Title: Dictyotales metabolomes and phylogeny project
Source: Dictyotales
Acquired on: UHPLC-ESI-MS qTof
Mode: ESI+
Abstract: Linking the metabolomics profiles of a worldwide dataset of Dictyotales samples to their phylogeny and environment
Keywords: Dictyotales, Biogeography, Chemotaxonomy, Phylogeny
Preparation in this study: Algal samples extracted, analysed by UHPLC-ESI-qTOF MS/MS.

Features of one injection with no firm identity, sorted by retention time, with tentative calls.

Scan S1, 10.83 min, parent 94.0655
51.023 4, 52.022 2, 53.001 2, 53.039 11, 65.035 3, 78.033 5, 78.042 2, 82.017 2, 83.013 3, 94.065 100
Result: Composition C6H8N+; not identified further. This scan alone may not settle the call. (p = 0.97).
Fragment ions: 94.065 precursor; 78.033 C5H4N+ loss of CH4; 53.039 C4H5+ loss of C2H3N; 51.023 C4H3+ loss of C2H5N

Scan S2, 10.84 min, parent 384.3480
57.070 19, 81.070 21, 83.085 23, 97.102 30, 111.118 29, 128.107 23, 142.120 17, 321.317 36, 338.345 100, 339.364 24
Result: Ion formula probably C23H46NO3+.

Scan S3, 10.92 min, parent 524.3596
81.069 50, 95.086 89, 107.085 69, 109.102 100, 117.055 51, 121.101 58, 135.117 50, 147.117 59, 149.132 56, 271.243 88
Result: Small ions: 149.132 C11H17+, 147.117 C11H15+, 135.117 C10H15+, 121.101 C9H13+, 117.055 C5H9O3+, 109.102 C8H13+, 107.085 C8H11+, 95.086 C7H11+, 81.069 C6H9+. Candidate ion formulas, none certain: C29H50NO7+ 0.28.

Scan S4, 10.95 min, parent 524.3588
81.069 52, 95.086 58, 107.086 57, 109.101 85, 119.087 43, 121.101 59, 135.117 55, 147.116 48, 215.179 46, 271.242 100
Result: Small ions: 147.116 C11H15+, 135.117 C10H15+, 121.101 C9H13+, 109.101 C8H13+, 107.086 C8H11+, 95.086 C7H11+, 81.069 C6H9+. Candidate ion formulas, none certain: C29H50NO7+ 0.43.

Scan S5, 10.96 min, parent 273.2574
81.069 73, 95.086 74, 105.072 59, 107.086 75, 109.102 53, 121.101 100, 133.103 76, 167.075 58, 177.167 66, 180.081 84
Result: Composition C20H33+; not identified further. This scan alone may not settle the call.

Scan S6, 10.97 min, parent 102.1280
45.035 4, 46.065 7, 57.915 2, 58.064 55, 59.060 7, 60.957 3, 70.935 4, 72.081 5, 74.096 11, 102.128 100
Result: Tentatively Triethylamine, CCN(CC)CC (C6H15N, [M+H]+). This scan alone may not settle the call. (p = 0.58).
Fragment ions: 102.128 precursor; 74.096 C4H12N+ loss of C2H4; 72.081 C4H10N+ loss of C2H6; 58.064 C3H8N+ loss of C3H8; 46.065 C2H8N+ loss of C4H8
Possible structures for C6H15N [M+H]+ (probability): 0.58 Triethylamine, CCN(CC)CC; 0.42 none of these

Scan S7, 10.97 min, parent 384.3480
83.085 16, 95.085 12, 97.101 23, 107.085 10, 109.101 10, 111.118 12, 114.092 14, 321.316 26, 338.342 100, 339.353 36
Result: Likely formula C23H45NO3 ([M+H]+, ion C23H46NO3+). (p = 0.81).
Fragment ions: 338.342 C22H44NO+ loss of CH2O2; 321.316 C22H41O+ loss of CH5NO2; 114.092 C6H12NO+; 111.118 C8H15+; 109.101 C8H13+; 107.085 C8H11+; 97.101 C7H13+; 95.085 C7H11+; 83.085 C6H11+

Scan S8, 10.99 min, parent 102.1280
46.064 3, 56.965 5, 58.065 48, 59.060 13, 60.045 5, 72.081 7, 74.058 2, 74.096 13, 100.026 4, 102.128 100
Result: Tentatively Triethylamine, CCN(CC)CC (C6H15N, [M+H]+). Class: Organonitrogen compounds. This scan alone may not settle the call. (p = 0.60).
Fragment ions: 102.128 precursor; 74.096 C4H12N+ loss of C2H4; 72.081 C4H10N+ loss of C2H6; 58.065 C3H8N+ loss of C3H8; 46.064 C2H8N+ loss of C4H8
Possible structures for C6H15N [M+H]+ (probability): 0.60 Triethylamine, CCN(CC)CC; 0.40 none of these

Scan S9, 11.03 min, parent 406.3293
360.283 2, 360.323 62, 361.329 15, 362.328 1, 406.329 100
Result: Composition C25H44NO3+; not identified further. This scan alone may not settle the call.

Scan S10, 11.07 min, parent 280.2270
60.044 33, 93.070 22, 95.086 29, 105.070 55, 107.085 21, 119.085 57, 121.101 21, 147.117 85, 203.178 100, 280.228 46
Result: Likely formula C17H29NO2 ([M+H]+, ion C17H30NO2+). (p = 0.79).
Fragment ions: 280.228 precursor; 147.117 C11H15+; 121.101 C9H13+; 119.085 C9H11+; 107.085 C8H11+; 105.070 C8H9+; 95.086 C7H11+; 93.070 C7H9+; 60.044 C2H6NO+

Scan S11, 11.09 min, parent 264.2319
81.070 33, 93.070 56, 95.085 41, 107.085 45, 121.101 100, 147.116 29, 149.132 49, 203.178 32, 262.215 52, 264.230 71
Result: Likely formula C17H29NO ([M+H]+, ion C17H30NO+). Class: Prenol lipids. (p = 0.70).
Fragment ions: 264.230 precursor; 149.132 C11H17+; 147.116 C11H15+; 121.101 C9H13+; 107.085 C8H11+; 95.085 C7H11+; 93.070 C7H9+; 81.070 C6H9+

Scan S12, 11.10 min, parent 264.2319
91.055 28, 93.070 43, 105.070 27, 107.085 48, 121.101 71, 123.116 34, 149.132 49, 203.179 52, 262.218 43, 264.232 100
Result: Composition C17H30NO+; not identified further.

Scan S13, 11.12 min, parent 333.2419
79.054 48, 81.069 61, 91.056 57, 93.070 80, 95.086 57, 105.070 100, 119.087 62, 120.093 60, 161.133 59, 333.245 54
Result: Small ions: 161.133 C12H17+, 105.070 C8H9+, 95.086 C7H11+, 93.070 C7H9+, 81.069 C6H9+, 79.054 C6H7+.

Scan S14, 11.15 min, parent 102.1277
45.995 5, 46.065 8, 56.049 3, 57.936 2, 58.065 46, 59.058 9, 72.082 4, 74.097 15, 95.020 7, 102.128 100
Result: Tentatively Triethylamine, CCN(CC)CC (C6H15N, [M+H]+). This scan alone may not settle the call. (p = 0.61).
Fragment ions: 102.128 precursor; 74.097 C4H12N+ loss of C2H4; 72.082 C4H10N+ loss of C2H6; 58.065 C3H8N+ loss of C3H8; 46.065 C2H8N+ loss of C4H8
Possible structures for C6H15N [M+H]+ (probability): 0.61 Triethylamine, CCN(CC)CC; 0.39 none of these

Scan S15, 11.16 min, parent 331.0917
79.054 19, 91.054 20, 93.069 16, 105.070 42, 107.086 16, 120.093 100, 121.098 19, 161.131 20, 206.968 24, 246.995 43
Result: Small ions: 107.086 C8H11+, 105.070 C8H9+, 91.054 C7H7+, 79.054 C6H7+.

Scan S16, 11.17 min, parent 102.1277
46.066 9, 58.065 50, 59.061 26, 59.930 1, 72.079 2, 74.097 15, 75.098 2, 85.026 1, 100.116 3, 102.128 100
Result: Tentatively Triethylamine, CCN(CC)CC (C6H15N, [M+H]+). Class: Organonitrogen compounds. This scan alone may not settle the call. (p = 0.61).
Fragment ions: 102.128 precursor; 74.097 C4H12N+ loss of C2H4; 58.065 C3H8N+ loss of C3H8; 46.066 C2H8N+ loss of C4H8
Possible structures for C6H15N [M+H]+ (probability): 0.61 Triethylamine, CCN(CC)CC; 0.39 none of these

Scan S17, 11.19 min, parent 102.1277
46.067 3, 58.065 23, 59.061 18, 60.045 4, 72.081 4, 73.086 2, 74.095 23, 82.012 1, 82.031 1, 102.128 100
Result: Tentatively Triethylamine, CCN(CC)CC (C6H15N, [M+H]+). Class: Organonitrogen compounds. This scan alone may not settle the call. (p = 0.61).
Fragment ions: 102.128 precursor; 74.095 C4H12N+ loss of C2H4; 72.081 C4H10N+ loss of C2H6; 58.065 C3H8N+ loss of C3H8
Possible structures for C6H15N [M+H]+ (probability): 0.61 Triethylamine, CCN(CC)CC; 0.39 none of these

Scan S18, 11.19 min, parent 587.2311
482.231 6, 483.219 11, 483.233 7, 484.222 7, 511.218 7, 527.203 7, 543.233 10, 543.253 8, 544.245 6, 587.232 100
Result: Ion formula probably C25H40NaO14+. This scan alone may not settle the call.

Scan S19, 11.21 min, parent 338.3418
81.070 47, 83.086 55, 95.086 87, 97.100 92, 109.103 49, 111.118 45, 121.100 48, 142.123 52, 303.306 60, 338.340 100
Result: Composition C22H44NO+; not identified further. May be an in-source fragment.

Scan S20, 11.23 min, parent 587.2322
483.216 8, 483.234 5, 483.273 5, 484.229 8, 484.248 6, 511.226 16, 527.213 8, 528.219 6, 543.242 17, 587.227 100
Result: Ion formula probably C25H40NaO14+. This scan alone may not settle the call.

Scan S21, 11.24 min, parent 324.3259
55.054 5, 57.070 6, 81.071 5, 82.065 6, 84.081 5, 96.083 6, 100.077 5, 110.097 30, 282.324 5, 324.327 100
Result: Ion formula probably C21H42NO+. (p = 0.65).
Fragment ions: 324.327 precursor; 110.097 C7H12N+; 100.077 C5H10NO+; 84.081 C5H10N+; 82.065 C5H8N+; 57.070 C4H9+; 55.054 C4H7+

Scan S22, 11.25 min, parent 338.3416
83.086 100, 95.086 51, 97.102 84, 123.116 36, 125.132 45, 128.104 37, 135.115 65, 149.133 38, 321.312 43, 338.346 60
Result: Small ions: 125.132 C9H17+, 123.116 C9H15+, 97.102 C7H13+, 95.086 C7H11+, 83.086 C6H11+.

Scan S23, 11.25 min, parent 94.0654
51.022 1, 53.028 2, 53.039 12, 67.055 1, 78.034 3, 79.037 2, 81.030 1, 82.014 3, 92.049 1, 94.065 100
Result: Composition C6H8N+; not identified further. Class: Pyridines and derivatives. This scan alone may not settle the call. (p = 0.98).
Fragment ions: 94.065 precursor; 78.034 C5H4N+ loss of CH4; 53.039 C4H5+ loss of C2H3N

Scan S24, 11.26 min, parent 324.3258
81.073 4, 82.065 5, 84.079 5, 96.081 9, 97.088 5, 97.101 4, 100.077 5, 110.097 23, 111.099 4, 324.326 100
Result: Ion formula probably C21H42NO+. (p = 0.65).
Fragment ions: 324.326 precursor; 110.097 C7H12N+; 100.077 C5H10NO+; 97.101 C7H13+; 96.081 C6H10N+; 82.065 C5H8N+

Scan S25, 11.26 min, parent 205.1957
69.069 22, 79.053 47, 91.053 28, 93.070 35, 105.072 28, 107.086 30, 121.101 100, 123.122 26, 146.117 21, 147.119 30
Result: Composition C15H25+; not identified further.

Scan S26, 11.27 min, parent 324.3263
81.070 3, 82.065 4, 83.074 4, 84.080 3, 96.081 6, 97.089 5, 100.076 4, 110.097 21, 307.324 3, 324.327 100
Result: Ion formula probably C21H42NO+. (p = 0.65).
Fragment ions: 324.327 precursor; 110.097 C7H12N+; 100.076 C5H10NO+; 96.081 C6H10N+; 84.080 C5H10N+; 82.065 C5H8N+; 81.070 C6H9+

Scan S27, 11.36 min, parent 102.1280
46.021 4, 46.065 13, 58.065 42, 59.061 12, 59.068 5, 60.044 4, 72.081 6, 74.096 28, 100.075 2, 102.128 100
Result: Likely Triethylamine, CCN(CC)CC (C6H15N, [M+H]+). (p = 0.81).
Fragment ions: 102.128 precursor; 74.096 C4H12N+ loss of C2H4; 72.081 C4H10N+ loss of C2H6; 58.065 C3H8N+ loss of C3H8; 46.065 C2H8N+ loss of C4H8
Possible structures for C6H15N [M+H]+ (probability): 0.81 Triethylamine, CCN(CC)CC; 0.19 none of these

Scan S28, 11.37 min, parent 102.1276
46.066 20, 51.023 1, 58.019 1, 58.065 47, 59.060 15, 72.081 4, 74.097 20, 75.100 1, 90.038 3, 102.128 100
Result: Likely Triethylamine, CCN(CC)CC (C6H15N, [M+H]+). (p = 0.82).
Fragment ions: 102.128 precursor; 74.097 C4H12N+ loss of C2H4; 72.081 C4H10N+ loss of C2H6; 58.065 C3H8N+ loss of C3H8; 46.066 C2H8N+ loss of C4H8
Possible structures for C6H15N [M+H]+ (probability): 0.82 Triethylamine, CCN(CC)CC; 0.18 none of these

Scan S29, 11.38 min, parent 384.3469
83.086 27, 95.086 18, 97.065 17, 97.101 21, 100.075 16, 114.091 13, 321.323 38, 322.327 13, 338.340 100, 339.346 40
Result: Likely formula C23H45NO3 ([M+H]+, ion C23H46NO3+). (p = 0.73).
Fragment ions: 338.340 C22H44NO+ loss of CH2O2; 114.091 C6H12NO+; 100.075 C5H10NO+; 97.101 C7H13+; 97.065 C6H9O+; 95.086 C7H11+; 83.086 C6H11+

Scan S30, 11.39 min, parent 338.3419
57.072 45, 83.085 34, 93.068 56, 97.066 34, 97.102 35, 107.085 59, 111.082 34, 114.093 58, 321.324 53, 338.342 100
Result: Composition C22H44NO+; not identified further. Much of the strong signal is not assigned to this ion.

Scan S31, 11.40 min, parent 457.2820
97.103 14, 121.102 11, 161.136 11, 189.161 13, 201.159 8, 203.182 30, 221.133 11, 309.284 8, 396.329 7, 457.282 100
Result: Unassigned.

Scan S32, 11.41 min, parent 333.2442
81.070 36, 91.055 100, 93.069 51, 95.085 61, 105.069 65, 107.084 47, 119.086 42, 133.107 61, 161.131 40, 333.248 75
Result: Small ions: 119.086 C9H11+, 105.069 C8H9+, 95.085 C7H11+, 93.069 C7H9+, 91.055 C7H7+, 81.070 C6H9+. Candidate ion formulas, none certain: C18H37O3S+ 0.09.

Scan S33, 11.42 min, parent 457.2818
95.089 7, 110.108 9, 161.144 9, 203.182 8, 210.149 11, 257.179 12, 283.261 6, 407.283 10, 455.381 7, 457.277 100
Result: No confident match or formula.

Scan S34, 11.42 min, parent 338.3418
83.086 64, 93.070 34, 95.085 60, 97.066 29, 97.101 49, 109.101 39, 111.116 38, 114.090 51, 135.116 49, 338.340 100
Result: Likely formula C22H43NO ([M+H]+, ion C22H44NO+).
